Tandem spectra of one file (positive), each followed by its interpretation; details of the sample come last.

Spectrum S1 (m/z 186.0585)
S, 30-100% at m/z 186.0584 [C8H12NO2S+ (precursor)].
M, 5-30% at m/z 93.0571 [C6H7N+•] / 106.0653 [C7H8N+ (CH4O2S lost)].
W, 0-5% at m/z 84.9592 / 107.0680 / 125.0605 / 141.0593 / 147.0800 / 168.0484 [C8H10NOS+ (H2O lost)] / 172.0862.
Annotation: Likely formula C8H11NO2S ([M+H]+, ion C8H12NO2S+). Likely class: Pyridines and derivatives. This scan alone may not settle the call. RT 478 s.

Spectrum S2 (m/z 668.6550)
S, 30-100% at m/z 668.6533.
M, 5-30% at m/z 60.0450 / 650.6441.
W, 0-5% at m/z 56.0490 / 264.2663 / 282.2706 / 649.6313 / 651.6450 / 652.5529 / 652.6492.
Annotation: Likely formula C42H85NO4 ([M+H]+, ion C42H86NO4+). RT 481 s.

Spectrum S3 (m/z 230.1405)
S, 30-100% at m/z 230.1406 [C12H16N5+ (precursor)].
M, 5-30% at m/z 189.1129 [C10H13N4+ (C2H3N lost)] / 213.1128 [C12H13N4+ (NH3 lost)].
W, 0-5% at m/z 124.0862 [C6H10N3+ (C6H6N2 lost)] / 131.0571 / 148.0853 / 149.0821 [C7H9N4+ (C5H7N lost)] / 176.1167 / 190.0978 / 191.1019.
Annotation: Ion formula probably C12H16N5+. RT 272 s.

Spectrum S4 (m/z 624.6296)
S, 30-100% at m/z 624.6281 [C40H82NO3+ (precursor)].
M, 5-30% at m/z 340.3575 [C22H46NO+].
W, 0-5% at m/z 57.0688 [C4H9+] / 88.0744 / 106.0862 [C4H12NO2+] / 311.2933 [C20H39O2+] / 341.3617 / 606.6079 / 607.5541 / 608.3914.
Annotation: Ion formula probably C40H82NO3+. This spectrum alone may not be enough to confirm it. RT 458 s.
Structure candidates for C40H81NO3 [M+H]+, most likely first: 0.15 2-[2-hydroxyethyl(octadecyl)amino]ethyl octadecanoate, CCCCCCCCCCCCCCCCCCN(CCO)CCOC(=O)CCCCCCCCCCCCCCCCC; 0.85 none of these

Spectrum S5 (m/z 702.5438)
S, 30-100% at m/z 339.2896 [C21H39O3+] / 364.2612 [C18H39NO4P+] / 702.5432 [C39H77NO7P+ (precursor)].
M, 5-30% at m/z 340.2926 / 365.2640 / 462.2979 [C23H45NO6P+] / 561.5239 [C37H69O3+ (C2H8NO4P lost)] / 562.5262.
W, 0-5% at m/z 341.2960 / 463.3019.
Annotation: Likely formula C39H76NO7P ([M+H]+, ion C39H77NO7P+). Likely class: Glycerophospholipids. This scan alone may not settle the call. RT 359 s.

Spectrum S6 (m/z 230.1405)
S, 30-100% at m/z 66.0340 [C4H4N+ (C8H12N4 lost)] / 107.0601 [C6H7N2+ (C6H9N3 lost)] / 124.0867 [C6H10N3+ (C6H6N2 lost)] / 131.0603 [C8H7N2+ (C4H9N3 lost)] / 148.0873 [C8H10N3+ (C4H6N2 lost)] / 172.0879 / 189.1130 [C10H13N4+ (C2H3N lost)] / 213.1146 / 230.1407 [C12H16N5+ (precursor)].
M, 5-30% at m/z 104.0496 [C7H6N+ (C5H10N4 lost)].
Annotation: Ion formula probably C12H16N5+. RT 388 s.

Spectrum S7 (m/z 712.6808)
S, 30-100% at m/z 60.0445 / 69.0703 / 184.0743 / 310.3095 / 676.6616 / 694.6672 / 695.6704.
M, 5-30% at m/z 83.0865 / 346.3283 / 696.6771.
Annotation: Precursor loses H2O to 694.6672. Formula candidates: C44H90NO5+, score 0.93. Top candidate: [M+H]+ of C44H89NO5. Under C44H90NO5+: fragment formulas: 694.6672 C44H88NO4+, 676.6616 C44H86NO3+, 310.3095 C20H40NO+, 69.0703 C5H9+, 60.0445 C2H6NO+. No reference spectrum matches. RT 473 s.

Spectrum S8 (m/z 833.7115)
S, 30-100% at m/z 184.0733 [C5H15NO4P+] / 833.7105 [C47H98N2O7P+ (precursor)].
W, 0-5% at m/z 86.0965 / 185.0772.
Annotation: Likely formula C47H97N2O7P ([M+H]+, ion C47H98N2O7P+). RT 424 s.

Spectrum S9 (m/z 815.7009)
S, 30-100% at m/z 184.0735 [C5H15NO4P+] / 815.7007 [C47H96N2O6P+ (precursor)].
W, 0-5% at m/z 86.0970 / 185.0773.
Annotation: Likely formula C47H95N2O6P ([M+H]+, ion C47H96N2O6P+). Likely class: Sphingolipids. RT 442 s.

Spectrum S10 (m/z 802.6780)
S, 30-100% at m/z 640.6241 [C40H82NO4+ (C6H10O5 lost)] / 641.6276 / 802.6761 [C46H92NO9+ (precursor)].
M, 5-30% at m/z 622.6133 [C40H80NO3+ (C6H12O6 lost)] / 642.6297.
W, 0-5% at m/z 623.6188.
Annotation: Likely formula C46H91NO9 ([M+H]+, ion C46H92NO9+). This scan alone may not settle the call. RT 401 s.

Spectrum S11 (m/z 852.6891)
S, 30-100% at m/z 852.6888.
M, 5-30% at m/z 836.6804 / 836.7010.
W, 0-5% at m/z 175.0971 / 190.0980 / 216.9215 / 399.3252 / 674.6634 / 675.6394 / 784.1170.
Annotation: Ion formula probably C48H95NNaO9+. This ion alone may not settle the call. RT 445 s.

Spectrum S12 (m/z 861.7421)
S, 30-100% at m/z 184.0731 [C5H15NO4P+] / 861.7393 [C49H102N2O7P+ (precursor)].
W, 0-5% at m/z 86.0948 / 177.1099 / 185.0747 / 226.0908 / 226.9446 / 443.4074 / 758.6355.
Annotation: Tentatively the lipid SM 44:0;O3 (C49H101N2O7P, [M+H]+). RT 467 s.

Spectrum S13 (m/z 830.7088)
S, 30-100% at m/z 668.6553 [C42H86NO4+ (C6H10O5 lost)] / 669.6586 / 830.7080 [C48H96NO9+ (precursor)].
M, 5-30% at m/z 650.6441 [C42H84NO3+ (C6H12O6 lost)] / 670.6603.
W, 0-5% at m/z 60.0440 / 184.0726 / 651.6476.
Annotation: Tentatively the lipid HexCer 42:0;O3 (C48H95NO9, [M+H]+). RT 439 s.

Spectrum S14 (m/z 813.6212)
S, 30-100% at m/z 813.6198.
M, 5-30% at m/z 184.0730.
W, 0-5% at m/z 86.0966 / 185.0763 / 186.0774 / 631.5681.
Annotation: Likely the lipid PC 38:3 (C46H86NO8P, [M+H]+). The selected precursor is its M+1 isotope peak. RT 349 s.

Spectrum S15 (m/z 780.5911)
S, 30-100% at m/z 389.3055 [C25H41O3+] / 780.5891 [C45H83NO7P+ (precursor)].
M, 5-30% at m/z 390.3089 / 392.2919 [C20H43NO4P+] / 512.3146 [C27H47NO6P+] / 639.5717 [C43H75O3+ (C2H8NO4P lost)].
W, 0-5% at m/z 393.2954 / 640.5732 / 641.5812 / 763.5789.
Annotation: Tentatively the lipid PE O-40:5 (C45H82NO7P, [M+H]+). RT 390 s.

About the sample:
Study design: Metabolite profiles of mouse gastric antrum and corpus tissue are compared with their isolated glands. The design supports comparing antrum with corpus, and each tissue with its isolated glands.
Method: lipidomics CSH positive MS/MS
Run type: pooled QC
Title: Metabolomics Workbench ST000354 - GNPS - Metabolite comparison of mouse gastric tissue and glands
Accession: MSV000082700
